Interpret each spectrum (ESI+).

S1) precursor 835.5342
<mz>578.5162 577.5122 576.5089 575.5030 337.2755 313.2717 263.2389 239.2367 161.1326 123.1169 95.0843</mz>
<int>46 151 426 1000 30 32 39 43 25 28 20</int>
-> A weak lead: PI 34:2, C43H79O13P, [M+H]+. Confidence 0.64. tR 481 s.
Fragment ions: 575.5030 = C37H67O4+; 239.2367 = C16H31O+

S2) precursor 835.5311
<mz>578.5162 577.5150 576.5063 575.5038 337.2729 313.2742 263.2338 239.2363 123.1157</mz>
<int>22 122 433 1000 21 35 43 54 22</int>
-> A weak lead: PI 34:2, C43H79O13P, [M+H]+. Confidence 0.64. tR 511 s.
Fragment ions: 575.5038 = C37H67O4+; 239.2363 = C16H31O+

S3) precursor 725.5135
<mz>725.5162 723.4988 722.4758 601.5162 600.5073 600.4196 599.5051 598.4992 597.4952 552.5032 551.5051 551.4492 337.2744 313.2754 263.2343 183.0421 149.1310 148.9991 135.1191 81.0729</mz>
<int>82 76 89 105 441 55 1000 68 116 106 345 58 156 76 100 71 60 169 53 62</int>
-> Ion C41H74O8P+, likely [M+H]+ of C41H73O8P; structure open. This scan alone may not settle the call. Confidence 0.91. tR 511 s.
Fragment ions: 725.5162 = C41H74O8P+ precursor; 601.5162 = C39H69O4+ (loss of C2H5O4P); 599.5051 = C39H67O4+ (loss of C2H7O4P); 551.5051 = C35H67O4+ (loss of C6H7O4P); 337.2744 = C21H37O3+; 313.2754 = C19H37O3+; 183.0421 = C5H12O5P+; 148.9991 = C4H6O4P+
Candidates for C41H73O8P [M+H]+, with the chance of each: CCCCCC=CCC=CCCCCCCCC(=O)OCC(COP(=O)(O)OCC)OC(=O)CCCCCCCC=CCC=CCCCCC 0.30; CCC=CCC=CCC=CCCCCCCCCCC(=O)OC(COC(=O)CCCCCCCC=CCCCCCC)COP(=O)(O)OCC 0.08; other 0.62

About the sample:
Acquired on: maXis
Sample: method: C18 RP-UHPLC, positive mode, maXis Impact; run type: blank
Project: GFOP - Food - Plate12 fruit vegetable
